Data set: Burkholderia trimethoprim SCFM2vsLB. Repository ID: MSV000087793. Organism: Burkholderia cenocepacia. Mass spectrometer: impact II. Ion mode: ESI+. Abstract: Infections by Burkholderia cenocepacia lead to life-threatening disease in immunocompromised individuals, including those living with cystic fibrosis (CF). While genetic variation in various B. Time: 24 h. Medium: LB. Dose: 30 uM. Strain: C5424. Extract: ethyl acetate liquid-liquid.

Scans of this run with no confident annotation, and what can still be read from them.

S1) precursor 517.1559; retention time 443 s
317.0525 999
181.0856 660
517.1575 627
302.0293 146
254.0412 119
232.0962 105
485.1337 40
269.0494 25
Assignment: Tentative composition C24H29N4O5S2+. Confidence 0.77.

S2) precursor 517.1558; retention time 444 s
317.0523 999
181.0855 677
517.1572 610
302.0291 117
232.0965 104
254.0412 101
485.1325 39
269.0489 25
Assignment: Tentative composition C24H29N4O5S2+. Confidence 0.77.

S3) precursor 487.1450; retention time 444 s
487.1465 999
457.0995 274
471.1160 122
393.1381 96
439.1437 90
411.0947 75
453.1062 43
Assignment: Ranked ion formulas (unconfirmed): C21H27O13+ (score 0.52, explains 100%). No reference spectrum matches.

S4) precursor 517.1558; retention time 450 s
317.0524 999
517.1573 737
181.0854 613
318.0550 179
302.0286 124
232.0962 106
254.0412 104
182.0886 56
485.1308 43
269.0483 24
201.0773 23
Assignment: Ion C24H29N4O5S2+, likely [M+H]+ of C24H28N4O5S2; structure open. Confidence 0.70.

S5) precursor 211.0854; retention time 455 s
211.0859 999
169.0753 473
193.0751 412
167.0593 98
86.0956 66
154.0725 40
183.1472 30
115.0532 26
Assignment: Neutral losses: H2O to 193.0751, C2H2O to 169.0753. Main product ions: 193.0751 C13H9N2+, 169.0753 C11H9N2+, 167.0593 C11H7N2+. Likely 1-acetyl beta carboline, CC(=O)c1nccc2c1[nH]c1ccccc12 (C13H10N2O, [M+H]+). Confidence 0.73.
Structure candidates for C13H10N2O [M+H]+, most likely first: 1-acetyl beta carboline, CC(=O)c1nccc2c1[nH]c1ccccc12: 0.73; 1-(3H-benzo[e]benzimidazol-2-yl)ethanone, CC(=O)c1nc2c(ccc3ccccc32)[nH]1: 0.05; something else: 0.22

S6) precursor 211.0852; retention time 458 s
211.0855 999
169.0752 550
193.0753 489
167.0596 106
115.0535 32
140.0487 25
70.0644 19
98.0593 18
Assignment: Neutral losses: H2O to 193.0753, C2H2O to 169.0752. Main product ions: 193.0753 C13H9N2+, 169.0752 C11H9N2+. Likely 1-acetyl beta carboline, CC(=O)c1nccc2c1[nH]c1ccccc12 (C13H10N2O, [M+H]+). Confidence 0.74.
Structure candidates for C13H10N2O [M+H]+, most likely first: 1-acetyl beta carboline, CC(=O)c1nccc2c1[nH]c1ccccc12: 0.74; 1-(3H-benzo[e]benzimidazol-2-yl)ethanone, CC(=O)c1nc2c(ccc3ccccc32)[nH]1: 0.05; something else: 0.21

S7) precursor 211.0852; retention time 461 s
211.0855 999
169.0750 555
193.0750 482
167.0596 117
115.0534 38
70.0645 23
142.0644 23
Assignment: Neutral losses: H2O to 193.0750, C2H2O to 169.0750. Assigned ions: 193.0750 C13H9N2+, 169.0750 C11H9N2+, 167.0596 C11H7N2+, 142.0644 C10H8N+, 115.0534 C9H7+. Likely 1-acetyl beta carboline, CC(=O)c1nccc2c1[nH]c1ccccc12 (C13H10N2O, [M+H]+). Confidence 0.74.
Structure candidates for C13H10N2O [M+H]+, most likely first: 1-acetyl beta carboline, CC(=O)c1nccc2c1[nH]c1ccccc12: 0.74; 1-(3H-benzo[e]benzimidazol-2-yl)ethanone, CC(=O)c1nc2c(ccc3ccccc32)[nH]1: 0.05; something else: 0.21

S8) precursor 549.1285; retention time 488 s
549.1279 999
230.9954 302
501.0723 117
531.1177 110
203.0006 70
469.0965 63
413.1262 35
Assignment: Neutral losses: H2O to 531.1177. Ranked ion formulas (unconfirmed): C22H31O12P2+ (score 0.76, explains 100%). The first would be C22H30O12P2 as [M+H]+. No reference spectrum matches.

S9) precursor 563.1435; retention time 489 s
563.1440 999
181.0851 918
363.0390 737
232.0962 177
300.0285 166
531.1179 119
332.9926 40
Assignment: Neutral losses: CH4O to 531.1179. Ranked ion formulas (unconfirmed): C23H33O12P2+ (score 0.23, explains 100%). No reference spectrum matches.

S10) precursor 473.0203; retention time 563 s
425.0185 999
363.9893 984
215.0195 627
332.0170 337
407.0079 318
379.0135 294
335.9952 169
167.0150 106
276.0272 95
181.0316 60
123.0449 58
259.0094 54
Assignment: Reads as iron adduct ion (FeC14H20NO12Na+). Confidence 0.61.

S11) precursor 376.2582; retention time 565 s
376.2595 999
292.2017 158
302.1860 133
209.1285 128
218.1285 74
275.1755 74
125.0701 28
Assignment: Tentatively CC(C)(C)C(=O)Nc1cc(NC(=O)C(C)(C)C)cc(NC(=O)C(C)(C)C)c1 (C21H33N3O3, [M+H]+). Likely class: Benzene and substituted derivatives. Confidence 0.68.
Structure candidates for C21H33N3O3 [M+H]+, most likely first: CC(C)(C)C(=O)Nc1cc(NC(=O)C(C)(C)C)cc(NC(=O)C(C)(C)C)c1: 0.68; something else: 0.32

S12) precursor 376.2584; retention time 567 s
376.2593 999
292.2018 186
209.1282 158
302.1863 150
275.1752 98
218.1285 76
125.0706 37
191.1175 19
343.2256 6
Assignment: Tentatively CC(C)(C)C(=O)Nc1cc(NC(=O)C(C)(C)C)cc(NC(=O)C(C)(C)C)c1 (C21H33N3O3, [M+H]+). Likely class: Benzene and substituted derivatives. Confidence 0.69.
Structure candidates for C21H33N3O3 [M+H]+, most likely first: CC(C)(C)C(=O)Nc1cc(NC(=O)C(C)(C)C)cc(NC(=O)C(C)(C)C)c1: 0.69; something else: 0.31

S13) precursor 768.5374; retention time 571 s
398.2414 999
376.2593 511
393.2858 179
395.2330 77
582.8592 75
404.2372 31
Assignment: Tentative composition C42H70N7O6+. This ion alone may not settle the call. Confidence 0.78.

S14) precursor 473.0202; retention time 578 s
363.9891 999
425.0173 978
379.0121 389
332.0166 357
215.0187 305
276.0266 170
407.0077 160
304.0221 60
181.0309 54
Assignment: Reads as iron adduct ion (FeC14H20NO12Na+). Confidence 0.61.

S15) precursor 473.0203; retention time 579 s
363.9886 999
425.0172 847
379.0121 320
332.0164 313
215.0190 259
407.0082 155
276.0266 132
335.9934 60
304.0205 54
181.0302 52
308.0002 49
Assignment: Reads as iron adduct ion (FeC14H20NO12Na+). Confidence 0.61.

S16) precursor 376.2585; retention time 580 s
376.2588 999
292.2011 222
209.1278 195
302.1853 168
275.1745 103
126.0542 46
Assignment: Tentatively CC(C)(C)C(=O)Nc1cc(NC(=O)C(C)(C)C)cc(NC(=O)C(C)(C)C)c1 (C21H33N3O3, [M+H]+). Confidence 0.66.
Structure candidates for C21H33N3O3 [M+H]+, most likely first: CC(C)(C)C(=O)Nc1cc(NC(=O)C(C)(C)C)cc(NC(=O)C(C)(C)C)c1: 0.66; something else: 0.34

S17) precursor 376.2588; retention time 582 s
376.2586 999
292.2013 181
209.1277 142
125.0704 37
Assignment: Main product ions: 209.1277 C11H17N2O2+, 125.0704 C6H9N2O+. Likely CC(C)(C)C(=O)Nc1cc(NC(=O)C(C)(C)C)cc(NC(=O)C(C)(C)C)c1 (C21H33N3O3, [M+H]+). Likely class: Benzene and substituted derivatives. Confidence 0.70.
Structure candidates for C21H33N3O3 [M+H]+, most likely first: CC(C)(C)C(=O)Nc1cc(NC(=O)C(C)(C)C)cc(NC(=O)C(C)(C)C)c1: 0.70; something else: 0.30

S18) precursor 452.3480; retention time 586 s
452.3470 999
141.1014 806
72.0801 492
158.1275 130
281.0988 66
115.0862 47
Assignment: Small ions: 115.0862 C5H11N2O+, 72.0801 C4H10N+. Ranked ion formulas (unconfirmed): C25H46N3O4+ (score 0.20, explains 89%). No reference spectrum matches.

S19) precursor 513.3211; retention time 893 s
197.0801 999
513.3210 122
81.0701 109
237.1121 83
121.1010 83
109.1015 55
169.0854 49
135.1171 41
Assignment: Small ions: 109.1015 C8H13+, 81.0701 C6H9+. Ranked ion formulas (unconfirmed): C31H45O6+ (score 0.27, explains 100%). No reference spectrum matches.
